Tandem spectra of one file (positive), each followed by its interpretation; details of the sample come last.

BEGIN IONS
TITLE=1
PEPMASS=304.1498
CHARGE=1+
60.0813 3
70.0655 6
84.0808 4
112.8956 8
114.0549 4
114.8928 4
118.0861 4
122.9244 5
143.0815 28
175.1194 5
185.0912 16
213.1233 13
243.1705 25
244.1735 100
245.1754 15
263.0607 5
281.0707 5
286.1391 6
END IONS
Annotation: Composition C12H22N3O6+; not identified further. This scan alone may not settle the call. Some main peaks are unassigned, so the spectrum may be mixed. Retention 0.3 min.

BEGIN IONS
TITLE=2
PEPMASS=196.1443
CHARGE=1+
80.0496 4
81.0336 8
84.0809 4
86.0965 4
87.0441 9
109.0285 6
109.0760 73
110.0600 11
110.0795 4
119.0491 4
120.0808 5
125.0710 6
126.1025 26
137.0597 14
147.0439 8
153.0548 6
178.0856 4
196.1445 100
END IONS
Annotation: Best ion formula, uncertain: C10H18N3O+. Retention 0.5 min.
Peaks: 196.1445 C10H18N3O+ (precursor); 126.1025 C6H12N3+; 125.0710 C6H9N2O+; 120.0808 C8H10N+; 110.0600 C6H8NO+; 109.0760 C6H9N2+; 86.0965 C5H12N+; 84.0809 C5H10N+; 81.0336 C5H5O+; 80.0496 C5H6N+

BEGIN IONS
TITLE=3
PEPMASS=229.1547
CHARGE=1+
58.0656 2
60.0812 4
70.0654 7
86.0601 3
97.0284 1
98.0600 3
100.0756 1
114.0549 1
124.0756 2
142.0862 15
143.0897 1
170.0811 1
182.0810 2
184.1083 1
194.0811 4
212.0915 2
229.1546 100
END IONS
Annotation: [M]+ of C11H21N2O3, probably Tmap, CC(C(=O)N1CCCC1C(=O)[O-])[N+](C)(C)C. Retention 0.4 min.
Structure candidates for C11H20N2O3 [M]+, most likely first: Tmap, CC(C(=O)N1CCCC1C(=O)[O-])[N+](C)(C)C, p=79%; none of these, p=21%
Peaks: 229.1546 C11H21N2O3+ (precursor); 170.0811 C8H12NO3+; 142.0862 C7H12NO2+; 124.0756 C7H10NO+; 114.0549 C5H8NO2+; 100.0756 C5H10NO+; 98.0600 C5H8NO+; 97.0284 C5H5O2+; 86.0601 C4H8NO+; 70.0654 C4H8N+ pyrrolinium (proline/pyrrolidine immonium); 60.0812 C3H10N+ protonated trimethylamine; 58.0656 C3H8N+

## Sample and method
Source: Mus musculus
Mass spectrometer: Q Exactive
Preparation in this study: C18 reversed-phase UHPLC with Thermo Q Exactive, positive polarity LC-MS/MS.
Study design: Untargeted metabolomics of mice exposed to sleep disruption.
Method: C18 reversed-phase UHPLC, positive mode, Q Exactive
Treatment: sleep disruption (group not specified)
Strain: C57BL/6N
Dataset: ONR MouseStudy
Keywords: Sleep disruption
